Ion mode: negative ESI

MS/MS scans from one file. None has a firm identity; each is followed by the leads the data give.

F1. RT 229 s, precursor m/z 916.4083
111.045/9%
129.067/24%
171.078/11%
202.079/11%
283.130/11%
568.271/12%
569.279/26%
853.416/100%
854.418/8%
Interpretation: Low-mass fragments fit 171.078 C7H11N2O3-, 129.067 C5H9N2O2-, 111.045 C6H7O2-.

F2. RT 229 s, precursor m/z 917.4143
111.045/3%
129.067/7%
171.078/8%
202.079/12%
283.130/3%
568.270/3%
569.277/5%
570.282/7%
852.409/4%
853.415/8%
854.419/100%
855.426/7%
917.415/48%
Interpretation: Low-mass fragments fit 171.078 C7H11N2O3-, 129.067 C5H9N2O2-.

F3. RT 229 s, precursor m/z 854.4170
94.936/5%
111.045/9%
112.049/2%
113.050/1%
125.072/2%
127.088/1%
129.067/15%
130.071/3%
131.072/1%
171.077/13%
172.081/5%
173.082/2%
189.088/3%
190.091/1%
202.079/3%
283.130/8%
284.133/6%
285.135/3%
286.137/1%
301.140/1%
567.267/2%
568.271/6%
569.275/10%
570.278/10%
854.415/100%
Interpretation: Low-mass fragments fit 171.077 C7H11N2O3-, 129.067 C5H9N2O2-, 125.072 C6H9N2O-, 111.045 C6H7O2-.

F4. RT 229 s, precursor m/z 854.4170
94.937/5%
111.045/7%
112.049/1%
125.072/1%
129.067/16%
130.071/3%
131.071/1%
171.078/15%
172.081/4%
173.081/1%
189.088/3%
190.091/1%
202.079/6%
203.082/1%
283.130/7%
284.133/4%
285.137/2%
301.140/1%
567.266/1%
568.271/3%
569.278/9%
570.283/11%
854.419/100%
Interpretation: Low-mass fragments fit 171.078 C7H11N2O3-, 129.067 C5H9N2O2-, 125.072 C6H9N2O-, 111.045 C6H7O2-.

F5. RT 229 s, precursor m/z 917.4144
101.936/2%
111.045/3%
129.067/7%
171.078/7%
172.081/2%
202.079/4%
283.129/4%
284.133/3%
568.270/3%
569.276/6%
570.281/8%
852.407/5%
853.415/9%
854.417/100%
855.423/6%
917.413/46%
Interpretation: Low-mass fragments fit 171.078 C7H11N2O3-, 129.067 C5H9N2O2-.

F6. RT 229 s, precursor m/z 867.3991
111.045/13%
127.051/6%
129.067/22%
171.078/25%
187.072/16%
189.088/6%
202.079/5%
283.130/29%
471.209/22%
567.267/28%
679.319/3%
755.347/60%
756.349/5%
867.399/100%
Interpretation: Low-mass fragments fit 171.078 C7H11N2O3-, 129.067 C5H9N2O2-, 127.051 C5H7N2O2-, 111.045 C6H7O2-.

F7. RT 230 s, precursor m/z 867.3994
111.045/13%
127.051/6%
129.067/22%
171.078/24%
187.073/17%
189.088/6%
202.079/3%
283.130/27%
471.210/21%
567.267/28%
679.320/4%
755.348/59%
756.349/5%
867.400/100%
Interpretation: Low-mass fragments fit 171.078 C7H11N2O3-, 129.067 C5H9N2O2-, 127.051 C5H7N2O2-, 111.045 C6H7O2-.

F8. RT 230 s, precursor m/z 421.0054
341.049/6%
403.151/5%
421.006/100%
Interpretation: Likely formula C18H14O8S2 ([M-H]-, ion C18H13O8S2-). A better scan would help confirm this.
Possible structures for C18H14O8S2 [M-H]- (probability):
  0.07 4-[4-(4-sulfophenoxy)phenoxy]benzenesulfonic acid, O=S(=O)(O)c1ccc(Oc2ccc(Oc3ccc(S(=O)(=O)O)cc3)cc2)cc1
  0.04 O=S(=O)(O)c1cc(-c2ccc(-c3ccc(O)c(S(=O)(=O)O)c3)cc2)ccc1O (in silico)
  0.04 4-[3-(4-sulfophenoxy)phenoxy]benzenesulfonic acid, O=S(=O)(O)c1ccc(Oc2cccc(Oc3ccc(S(=O)(=O)O)cc3)c2)cc1
  0.85 not listed
Assigned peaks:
  m/z 421.006 C18H13O8S2- (precursor)
  m/z 341.049 C18H13O5S-

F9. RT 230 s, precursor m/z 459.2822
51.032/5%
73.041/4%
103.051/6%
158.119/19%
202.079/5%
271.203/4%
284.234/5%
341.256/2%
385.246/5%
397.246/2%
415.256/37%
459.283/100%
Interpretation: Tentative composition C21H39N4O7-.
Assigned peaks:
  m/z 459.283 C21H39N4O7- (precursor)
  m/z 415.256 C19H35N4O6-
  m/z 397.246 C19H33N4O5-
  m/z 385.246 C18H33N4O5-
  m/z 341.256 C17H33N4O3-
  m/z 284.234 C15H30N3O2-
  m/z 271.203 C14H27N2O3-
  m/z 158.119 C8H16NO2-
  m/z 103.051 C3H7N2O2-
  m/z 73.041 C2H5N2O-

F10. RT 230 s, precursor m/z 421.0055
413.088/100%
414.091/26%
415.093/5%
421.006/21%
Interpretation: Tentative composition C18H13O8S2-. A better scan would help confirm this. Much of the strong signal is not assigned to this ion.

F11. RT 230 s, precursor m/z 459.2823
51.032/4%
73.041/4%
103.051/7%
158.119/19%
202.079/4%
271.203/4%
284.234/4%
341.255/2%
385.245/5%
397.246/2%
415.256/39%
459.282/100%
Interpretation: Tentative composition C21H39N4O7-.
Assigned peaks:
  m/z 459.282 C21H39N4O7- (precursor)
  m/z 415.256 C19H35N4O6-
  m/z 397.246 C19H33N4O5-
  m/z 385.245 C18H33N4O5-
  m/z 341.255 C17H33N4O3-
  m/z 284.234 C15H30N3O2-
  m/z 271.203 C14H27N2O3-
  m/z 158.119 C8H16NO2-
  m/z 103.051 C3H7N2O2-
  m/z 73.041 C2H5N2O-

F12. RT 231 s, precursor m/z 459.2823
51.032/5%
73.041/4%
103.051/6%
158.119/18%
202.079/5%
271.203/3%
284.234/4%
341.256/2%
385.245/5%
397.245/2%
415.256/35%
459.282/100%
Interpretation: Tentative composition C21H39N4O7-.
Assigned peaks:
  m/z 459.282 C21H39N4O7- (precursor)
  m/z 415.256 C19H35N4O6-
  m/z 397.245 C19H33N4O5-
  m/z 385.245 C18H33N4O5-
  m/z 341.256 C17H33N4O3-
  m/z 284.234 C15H30N3O2-
  m/z 271.203 C14H27N2O3-
  m/z 158.119 C8H16NO2-
  m/z 103.051 C3H7N2O2-
  m/z 73.041 C2H5N2O-

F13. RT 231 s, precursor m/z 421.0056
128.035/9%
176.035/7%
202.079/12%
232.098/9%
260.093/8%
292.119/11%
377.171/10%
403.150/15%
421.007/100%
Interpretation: Tentative composition C18H13O8S2-. A better scan would help confirm this.

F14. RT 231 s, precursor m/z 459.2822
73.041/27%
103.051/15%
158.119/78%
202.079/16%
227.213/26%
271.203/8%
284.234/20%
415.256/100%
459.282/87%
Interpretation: Likely formula C21H40N4O7 ([M-H]-, ion C21H39N4O7-).
Assigned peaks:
  m/z 459.282 C21H39N4O7- (precursor)
  m/z 415.256 C19H35N4O6-
  m/z 284.234 C15H30N3O2-
  m/z 271.203 C14H27N2O3-
  m/z 227.213 C13H27N2O-
  m/z 158.119 C8H16NO2-
  m/z 103.051 C3H7N2O2-
  m/z 73.041 C2H5N2O-

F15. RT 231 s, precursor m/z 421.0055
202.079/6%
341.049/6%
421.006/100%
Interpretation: Likely formula C18H14O8S2 ([M-H]-, ion C18H13O8S2-).
Possible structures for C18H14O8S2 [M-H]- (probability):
  0.10 4-[4-(4-sulfophenoxy)phenoxy]benzenesulfonic acid, O=S(=O)(O)c1ccc(Oc2ccc(Oc3ccc(S(=O)(=O)O)cc3)cc2)cc1
  0.06 O=S(=O)(O)c1cc(-c2ccc(-c3ccc(O)c(S(=O)(=O)O)c3)cc2)ccc1O (in silico)
  0.05 4-[3-(4-sulfophenoxy)phenoxy]benzenesulfonic acid, O=S(=O)(O)c1ccc(Oc2cccc(Oc3ccc(S(=O)(=O)O)cc3)c2)cc1
  0.79 not listed
Assigned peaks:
  m/z 421.006 C18H13O8S2- (precursor)
  m/z 341.049 C18H13O5S-

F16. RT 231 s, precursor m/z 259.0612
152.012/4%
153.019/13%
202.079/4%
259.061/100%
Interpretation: Likely formula C14H12O5 ([M-H]-, ion C14H11O5-).
Possible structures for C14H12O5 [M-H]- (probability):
  0.11 Pintulin, O=C1C=C2COC(OCc3cccc(O)c3)C=C2O1
  0.89 not listed
Assigned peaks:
  m/z 259.061 C14H11O5- (precursor)
  m/z 153.019 C7H5O4-
  m/z 152.012 C7H4O4-•

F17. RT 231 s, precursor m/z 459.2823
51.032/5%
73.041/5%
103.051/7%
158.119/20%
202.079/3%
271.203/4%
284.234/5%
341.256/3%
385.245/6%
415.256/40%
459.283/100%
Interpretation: Tentative composition C21H39N4O7-.
Assigned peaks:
  m/z 459.283 C21H39N4O7- (precursor)
  m/z 415.256 C19H35N4O6-
  m/z 385.245 C18H33N4O5-
  m/z 341.256 C17H33N4O3-
  m/z 284.234 C15H30N3O2-
  m/z 271.203 C14H27N2O3-
  m/z 158.119 C8H16NO2-
  m/z 103.051 C3H7N2O2-
  m/z 73.041 C2H5N2O-

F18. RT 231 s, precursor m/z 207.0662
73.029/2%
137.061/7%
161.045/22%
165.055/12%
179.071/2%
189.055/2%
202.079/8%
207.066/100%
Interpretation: Likely formula C11H12O4 ([M-H]-, ion C11H11O4-).

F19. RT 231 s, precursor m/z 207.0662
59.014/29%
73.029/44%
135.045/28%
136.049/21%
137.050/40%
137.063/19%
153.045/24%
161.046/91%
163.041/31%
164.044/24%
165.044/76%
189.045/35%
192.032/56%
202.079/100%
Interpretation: Tentative composition C11H11O4-.
